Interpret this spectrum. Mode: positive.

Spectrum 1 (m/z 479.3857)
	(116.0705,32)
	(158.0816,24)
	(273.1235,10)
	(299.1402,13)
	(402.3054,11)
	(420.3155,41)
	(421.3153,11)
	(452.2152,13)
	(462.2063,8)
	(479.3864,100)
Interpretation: Best ion formula, uncertain: C28H51N2O4+. This scan alone may not settle the call. tR 5.9 min.

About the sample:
Organism or sample type: Kyphosus sandwicensis
Instrument: maXis
Preparation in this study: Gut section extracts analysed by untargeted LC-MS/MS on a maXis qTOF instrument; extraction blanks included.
Setting: farmed
Treatment: mixed Sargassum and Gracilaria diet
Material: gut (foregut or midgut)
Title: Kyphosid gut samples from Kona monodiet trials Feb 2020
Keywords: fish, seaweed, digestion, metabolomics
